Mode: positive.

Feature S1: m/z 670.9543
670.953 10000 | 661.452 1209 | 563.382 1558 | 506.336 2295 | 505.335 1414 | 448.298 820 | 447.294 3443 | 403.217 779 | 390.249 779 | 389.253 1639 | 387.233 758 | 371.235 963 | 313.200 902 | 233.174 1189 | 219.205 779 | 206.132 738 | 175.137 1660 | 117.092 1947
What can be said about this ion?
Low-mass fragments fit 117.092 C6H13O2+. Eluted at 7.7 min.

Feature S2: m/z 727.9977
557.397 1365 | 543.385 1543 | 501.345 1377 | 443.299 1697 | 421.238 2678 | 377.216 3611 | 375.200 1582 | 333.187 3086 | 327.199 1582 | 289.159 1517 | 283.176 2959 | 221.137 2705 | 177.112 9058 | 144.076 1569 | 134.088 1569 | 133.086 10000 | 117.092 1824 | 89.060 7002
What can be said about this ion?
Low-mass fragments fit 144.076 C5H10N3O2+, 117.092 C6H13O2+, 89.060 C4H9O2+. Possible markers: 89.060 (polyethylene glycol unit). Eluted at 8.0 min.

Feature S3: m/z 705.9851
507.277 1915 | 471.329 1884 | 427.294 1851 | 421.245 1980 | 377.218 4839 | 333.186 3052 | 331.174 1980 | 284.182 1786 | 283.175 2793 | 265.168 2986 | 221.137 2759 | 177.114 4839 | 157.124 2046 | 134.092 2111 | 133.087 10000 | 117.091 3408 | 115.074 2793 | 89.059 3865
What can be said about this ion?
Low-mass fragments fit 133.087 C6H13O3+, 89.059 C4H9O2+. Possible markers: 133.087 (polyethylene glycol unit), 89.059 (polyethylene glycol unit). Eluted at 8.1 min.

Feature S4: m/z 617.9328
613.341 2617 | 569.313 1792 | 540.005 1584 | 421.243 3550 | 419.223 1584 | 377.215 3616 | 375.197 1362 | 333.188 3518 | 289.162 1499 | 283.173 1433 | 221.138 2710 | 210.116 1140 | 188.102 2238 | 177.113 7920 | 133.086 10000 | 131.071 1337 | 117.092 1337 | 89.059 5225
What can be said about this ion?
Low-mass fragments fit 133.086 C6H13O3+, 131.071 C6H11O3+, 117.092 C6H13O2+, 89.059 C4H9O2+. Possible markers: 133.086 (polyethylene glycol unit), 89.059 (polyethylene glycol unit). Eluted at 8.1 min.

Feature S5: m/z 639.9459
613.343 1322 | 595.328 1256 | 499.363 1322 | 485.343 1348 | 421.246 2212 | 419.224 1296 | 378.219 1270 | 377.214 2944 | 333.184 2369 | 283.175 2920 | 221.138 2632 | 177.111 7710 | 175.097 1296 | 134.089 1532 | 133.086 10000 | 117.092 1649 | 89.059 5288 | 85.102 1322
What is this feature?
Low-mass fragments fit 89.059 C4H9O2+. Possible markers: 89.059 (polyethylene glycol unit). Eluted at 8.1 min.

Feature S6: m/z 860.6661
860.665 5420 [precursor] | 844.649 1025 | 843.638 1807 [C44H91O14+ (loss of NH3)] | 385.364 1794 | 341.340 1782 [C22H45O2+] | 309.191 1038 [C14H29O7+] | 265.164 1013 [C12H25O6+] | 253.291 1331 | 221.139 3113 [C10H21O5+] | 177.112 6494 [C8H17O4+] | 169.196 977 | 161.116 1013 [C8H17O3+] | 133.086 10000 [C6H13O3+] | 117.089 952 | 113.134 1062 | 111.117 1025 [C8H15+] | 89.061 1807 [C4H9O2+] | 85.101 989 [C6H13+]
Identity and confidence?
C44H94NO14+; most likely C44H90O14 as [M+NH4]+. No structure assigned. (p = 0.72). Eluted at 8.3 min.
Candidates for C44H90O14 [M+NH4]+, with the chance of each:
CCCCCCCCCCCCCCCCCCOCCOCCOCCOCCOCCOCCOCCOCCOCCOCCOCCOCCOCCO 33%
something else 67%

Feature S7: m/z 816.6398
816.634 3262 [precursor] | 799.611 3550 [C42H87O13+ (loss of NH3)] | 398.242 1401 | 341.343 1932 [C22H45O2+] | 297.314 1666 [C20H41O+] | 265.169 1594 | 253.290 1183 [C18H37+] | 226.953 1232 | 221.140 2391 [C10H21O5+] | 177.113 5098 [C8H17O4+] | 175.097 1281 [C8H15O4+] | 169.193 1545 | 155.178 1232 | 133.086 10000 [C6H13O3+] | 113.133 1473 [C8H17+] | 98.099 1039 | 89.059 5024 | 87.043 1643 [C4H7O2+]
What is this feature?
Tentatively CCCCCCCCCCCCCCCCCCOCCOCCOCCOCCOCCOCCOCCOCCOCCOCCOCCOCCO or a related isomer (C42H86O13, [M+NH4]+). (p = 0.51). Eluted at 8.3 min.
Candidates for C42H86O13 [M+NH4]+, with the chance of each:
CCCCCCCCCCCCCCCCCCOCCOCCOCCOCCOCCOCCOCCOCCOCCOCCOCCOCCO 40%
CC(CCC(COCCOCCOCCOCCOCCOCCOCCOCCOCCOCCOCCOCCO)C(C)CC(C)(C)C)CC(C)(C)C 3%
something else 57%

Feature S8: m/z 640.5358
640.529 873 [precursor] | 623.510 3271 [C34H71O9+ (loss of NH3)] | 385.366 1019 | 372.228 651 | 371.228 1288 [C16H35O9+] | 341.340 1448 [C22H45O2+] | 327.198 797 | 297.314 644 [C20H41O+] | 283.171 973 | 239.147 705 | 221.138 1279 | 177.113 4016 | 151.096 697 [C6H15O4+] | 134.091 1241 | 133.086 10000 | 97.100 897 [C7H13+] | 89.059 3701 | 87.045 881 [C4H7O2+]
What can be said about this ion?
Tentatively CCCCCCCCCCCCCCCCCCOCCOCCOCCOCCOCCOCCOCCOCCO or a related isomer (C34H70O9, [M+NH4]+). Likely class: Organooxygen compounds. (p = 0.51). Eluted at 8.4 min.
Candidates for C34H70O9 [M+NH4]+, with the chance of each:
CCCCCCCCCCCCCCCCCCOCCOCCOCCOCCOCCOCCOCCOCCO 43%
something else 57%

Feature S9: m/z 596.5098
580.488 1289 | 579.482 2474 [C32H67O8+ (loss of NH3)] | 385.367 1234 | 341.344 1110 | 327.201 3091 [C14H31O8+] | 283.176 1124 [C12H27O7+] | 239.147 747 | 221.139 850 | 178.117 823 | 177.112 5278 | 151.095 823 | 134.089 1316 | 133.086 10000 | 117.091 1104 [C6H13O2+] | 111.117 1248 [C8H15+] | 97.101 1392 [C7H13+] | 89.060 5127 | 85.101 1138 [C6H13+]
What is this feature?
Tentatively CCCCCCCCCCCCCCCCCCOCCOCCOCCOCCOCCOCCOCCO or a related isomer (C32H66O8, [M+NH4]+). (p = 0.50). Eluted at 8.4 min.
Candidates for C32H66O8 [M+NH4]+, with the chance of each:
CCCCCCCCCCCCCCCCCCOCCOCCOCCOCCOCCOCCOCCO 50%
something else 50%

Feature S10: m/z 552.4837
550.631 2693 | 536.465 1306 | 535.461 2612 [C30H63O7+ (loss of NH3)] | 285.174 1520 | 283.175 3254 [C12H27O7+] | 253.296 1227 | 239.147 1147 [C10H23O6+] | 221.139 1120 | 195.124 1600 | 177.113 5762 | 155.179 1067 [C11H23+] | 134.090 1306 | 133.086 10000 | 127.145 1466 | 125.134 1040 | 117.090 1333 [C6H13O2+] | 111.115 1200 | 89.060 4827
Annotation?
Tentatively CCCCCCCCCCCCCCCCCCOCCOCCOCCOCCOCCOCCO or a related isomer (C30H62O7, [M+NH4]+). Likely class: Organooxygen compounds. (p = 0.51). Eluted at 8.5 min.
Candidates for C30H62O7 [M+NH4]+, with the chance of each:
CCCCCCCCCCCCCCCCCCOCCOCCOCCOCCOCCOCCO 38%
something else 62%

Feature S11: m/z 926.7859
926.781 4646 [precursor] | 370.375 3262 | 369.371 10000 [C24H49O2+] | 311.330 5054 [C21H43O+] | 254.289 1820 | 253.290 4402 [C18H37+] | 233.175 2201 [C12H25O4+] | 211.236 2881 | 197.225 2717 | 183.212 2065 [C13H27+] | 175.132 3640 | 169.196 2637 [C12H25+] | 155.179 4104 [C11H23+] | 141.165 3071 | 125.134 2283 | 117.092 5083 | 111.116 1957 [C8H15+] | 85.102 1820 [C6H13+]
Annotation?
Best ion formula, uncertain: C51H108NO12+. (p = 0.67). Eluted at 8.6 min.
Candidates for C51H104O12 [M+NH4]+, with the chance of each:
CCCCCCCCCCCCCCCCCCOCC(C)OCC(C)OCC(C)OCC(C)OCC(C)OCC(C)OCC(C)OCC(C)OCC(C)OCC(C)OCC(C)O (in silico) 13%
something else 87%

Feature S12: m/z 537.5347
537.537 276 [precursor] | 310.308 320 | 300.309 416 | 299.305 2397 [C18H39N2O+] | 284.287 545 | 283.284 2277 | 282.279 10000 [C18H36NO+] | 281.297 1561 [C18H37N2+]
Which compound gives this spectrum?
Best ion formula, uncertain: C34H69N2O2+. A better scan would help confirm this. (p = 0.72). Eluted at 8.7 min.
Candidates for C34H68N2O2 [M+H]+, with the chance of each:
N-[2-(hexadecanoylamino)ethyl]hexadecanamide, CCCCCCCCCCCCCCCC(=O)NCCNC(=O)CCCCCCCCCCCCCCC 25%
2-hexyl-N-[2-(2-hexyldecanoylamino)ethyl]decanamide, CCCCCCCCC(CCCCCC)C(=O)NCCNC(=O)C(CCCCCC)CCCCCCCC 3%
something else 72%

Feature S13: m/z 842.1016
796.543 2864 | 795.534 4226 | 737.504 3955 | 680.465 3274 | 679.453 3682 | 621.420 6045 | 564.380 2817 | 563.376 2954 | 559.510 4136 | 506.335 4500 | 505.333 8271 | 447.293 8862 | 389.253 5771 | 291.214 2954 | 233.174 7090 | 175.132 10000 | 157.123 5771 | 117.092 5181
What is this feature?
Low-mass fragments fit 157.123 C9H17O2+, 117.092 C6H13O2+. Eluted at 8.7 min.

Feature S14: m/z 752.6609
752.664 2717 [precursor] | 749.515 2593 | 749.010 2158 | 370.377 2386 | 369.374 10000 [C24H49O2+] | 312.332 2013 | 311.332 7012 [C21H43O+] | 253.290 4856 [C18H37+] | 251.185 2034 [C12H27O5+] | 197.224 3838 | 183.211 3818 [C13H27+] | 175.133 2883 [C9H19O3+] | 169.195 4565 [C12H25+] | 141.165 2013 | 127.149 3547 | 117.091 6699 [C6H13O2+] | 113.132 3423 [C8H17+] | 85.101 2864 [C6H13+]
What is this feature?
C42H90NO9+; most likely C42H86O9 as [M+NH4]+. No structure assigned. (p = 0.82). Eluted at 8.8 min.

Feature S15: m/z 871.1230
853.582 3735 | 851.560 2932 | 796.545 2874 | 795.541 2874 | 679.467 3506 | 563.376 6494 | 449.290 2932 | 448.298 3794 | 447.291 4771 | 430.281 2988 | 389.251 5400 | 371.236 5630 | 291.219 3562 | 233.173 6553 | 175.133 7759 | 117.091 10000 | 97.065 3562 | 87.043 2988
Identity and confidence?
Low-mass fragments fit 117.091 C6H13O2+, 87.043 C4H7O2+. Eluted at 8.8 min.

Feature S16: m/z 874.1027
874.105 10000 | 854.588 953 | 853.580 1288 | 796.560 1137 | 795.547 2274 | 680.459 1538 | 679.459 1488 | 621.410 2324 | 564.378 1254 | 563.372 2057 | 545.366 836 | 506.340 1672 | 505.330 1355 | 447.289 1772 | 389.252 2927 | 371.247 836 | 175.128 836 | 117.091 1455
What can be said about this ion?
No annotation. Eluted at 8.9 min.

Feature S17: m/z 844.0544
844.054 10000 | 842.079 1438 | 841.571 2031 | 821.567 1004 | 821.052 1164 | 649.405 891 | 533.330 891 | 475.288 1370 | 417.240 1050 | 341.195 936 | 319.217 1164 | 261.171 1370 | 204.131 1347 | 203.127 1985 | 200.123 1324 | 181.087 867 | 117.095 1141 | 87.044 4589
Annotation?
Low-mass fragments fit 87.044 C4H7O2+. Eluted at 8.9 min.

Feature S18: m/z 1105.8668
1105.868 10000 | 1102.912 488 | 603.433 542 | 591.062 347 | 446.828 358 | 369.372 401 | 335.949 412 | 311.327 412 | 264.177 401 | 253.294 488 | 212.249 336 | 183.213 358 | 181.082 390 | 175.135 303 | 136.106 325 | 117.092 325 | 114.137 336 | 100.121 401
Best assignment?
Best ion formula, uncertain: C60H122NaO15+. Another ion of the same compound would help confirm this. Eluted at 9.1 min.

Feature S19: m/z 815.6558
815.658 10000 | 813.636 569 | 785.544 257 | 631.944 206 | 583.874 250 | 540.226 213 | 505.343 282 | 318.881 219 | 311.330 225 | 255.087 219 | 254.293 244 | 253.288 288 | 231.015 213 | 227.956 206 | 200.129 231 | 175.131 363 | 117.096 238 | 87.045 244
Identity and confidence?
Best ion formula, uncertain: C45H92NaO10+. Another ion of the same compound would help confirm this. Eluted at 9.1 min.

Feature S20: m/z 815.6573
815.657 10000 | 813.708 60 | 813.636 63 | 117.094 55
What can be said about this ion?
Best ion formula, uncertain: C45H92NaO10+. Another ion of the same compound would help confirm this. Eluted at 9.2 min.

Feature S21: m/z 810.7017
810.699 5049 [precursor] | 427.413 1678 [C27H55O3+] | 370.374 2524 | 369.371 7915 [C24H49O2+] | 312.333 3137 | 311.330 7559 [C21H43O+] | 254.293 2114 | 253.289 10000 [C18H37+] | 233.176 1705 [C12H25O4+] | 197.227 2605 [C14H29+] | 183.213 2032 | 175.134 1787 | 169.196 2988 | 155.180 3069 [C11H23+] | 127.148 3547 [C9H19+] | 117.091 2278 [C6H13O2+] | 111.118 1774 | 97.100 1774 [C7H13+]
Identity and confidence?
C45H96NO10+; most likely C45H92O10 as [M+NH4]+. No structure assigned. (p = 0.83). Eluted at 9.3 min.
Candidates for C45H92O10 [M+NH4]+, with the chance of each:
CCCCCCCCCCCCCCCCCCOCC(C)OCC(C)OCC(C)OCC(C)OCC(C)OCC(C)OCC(C)OCC(C)OCC(C)O (in silico) 13%
CCCCCCCCCCCCCCCCCCOC(C)COC(C)COC(C)COC(C)COC(C)COC(C)COC(C)COC(C)COC(C)CO 10%
something else 77%

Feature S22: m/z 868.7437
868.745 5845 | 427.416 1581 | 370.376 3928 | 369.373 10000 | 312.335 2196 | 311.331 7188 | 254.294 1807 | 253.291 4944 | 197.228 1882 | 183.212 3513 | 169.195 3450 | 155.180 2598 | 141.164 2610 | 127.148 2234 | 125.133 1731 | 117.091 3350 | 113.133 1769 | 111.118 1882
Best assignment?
Low-mass fragments fit 169.195 C12H25+, 155.180 C11H23+, 141.164 C10H21+, 127.148 C9H19+, 125.133 C9H17+, 113.133 C8H17+, 111.118 C8H15+. Eluted at 9.6 min.

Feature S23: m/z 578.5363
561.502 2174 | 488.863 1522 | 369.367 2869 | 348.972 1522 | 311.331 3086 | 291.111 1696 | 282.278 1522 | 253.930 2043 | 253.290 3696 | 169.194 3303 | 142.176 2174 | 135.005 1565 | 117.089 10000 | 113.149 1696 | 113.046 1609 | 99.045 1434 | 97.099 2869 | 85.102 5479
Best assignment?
Low-mass fragments fit 99.045 C5H7O2+. Eluted at 9.6 min.

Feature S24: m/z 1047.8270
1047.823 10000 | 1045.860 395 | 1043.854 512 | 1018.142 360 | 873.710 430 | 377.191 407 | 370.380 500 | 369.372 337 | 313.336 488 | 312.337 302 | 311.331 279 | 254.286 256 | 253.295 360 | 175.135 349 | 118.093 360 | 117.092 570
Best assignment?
Best ion formula, uncertain: C57H116NaO14+. Another ion of the same compound would help confirm this. Eluted at 9.8 min.

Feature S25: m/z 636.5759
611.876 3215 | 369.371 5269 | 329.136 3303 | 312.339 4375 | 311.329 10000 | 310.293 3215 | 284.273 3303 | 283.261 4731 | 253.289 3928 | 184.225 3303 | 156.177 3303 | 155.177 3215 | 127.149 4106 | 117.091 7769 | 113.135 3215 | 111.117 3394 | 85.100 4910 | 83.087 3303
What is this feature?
Best ion formula, uncertain: C36H78NO7+. A better scan would help confirm this. Eluted at 9.8 min.

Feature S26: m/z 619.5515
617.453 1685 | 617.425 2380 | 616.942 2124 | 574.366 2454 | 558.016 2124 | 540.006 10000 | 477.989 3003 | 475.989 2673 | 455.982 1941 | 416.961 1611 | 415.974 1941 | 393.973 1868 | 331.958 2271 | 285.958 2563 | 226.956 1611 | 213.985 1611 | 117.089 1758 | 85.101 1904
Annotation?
Best ion formula, uncertain: C36H75O7+. Another ion of the same compound would help confirm this. Some main peaks are unassigned, so the spectrum may be mixed. Eluted at 9.8 min.

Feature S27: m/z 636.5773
633.773 2240 | 370.375 2006 | 369.372 6353 | 311.330 6040 [C21H43O+] | 283.262 2031 [C18H35O2+] | 254.291 2006 | 253.290 10000 [C18H37+] | 211.242 3984 [C15H31+] | 197.225 2527 | 169.197 3152 | 155.180 3125 [C11H23+] | 141.164 2864 [C10H21+] | 127.149 4661 [C9H19+] | 117.091 5547 [C6H13O2+] | 113.134 2291 | 111.118 2213 [C8H15+] | 97.102 2318 [C7H13+] | 85.100 4114
What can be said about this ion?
C36H78NO7+; most likely C36H74O7 as [M+NH4]+. No structure assigned. Likely class: Organooxygen compounds. (p = 0.79). Eluted at 9.9 min.
Candidates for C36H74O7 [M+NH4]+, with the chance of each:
CCCCCCCCCCCCCCCCCCOCC(C)OCC(C)OCC(C)OCC(C)OCC(C)OCC(C)O (in silico) 21%
something else 79%

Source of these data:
Organism or sample type: Homo sapiens
Mass spectrometer: maXis
Study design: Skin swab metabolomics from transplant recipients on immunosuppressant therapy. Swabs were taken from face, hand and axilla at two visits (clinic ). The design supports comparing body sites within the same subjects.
Preparation in this study: Skin sampled with 50% ethanol-soaked cotton swabs, extracted with 100% methanol, internal standards sulfamethizole and sulfachloropyridazine; reverse-phase C18 LC-MS, ESI positive, maXis Impact HD.
Sample: extract: methanol 100%; material: axilla skin swab; clinical group: transplant recipients, chronic illness; treatment: immunosuppressant therapy after organ transplant; method: reverse phase C18, ESI positive, maXis Impact HD; time: lab visit; side: Left
Study: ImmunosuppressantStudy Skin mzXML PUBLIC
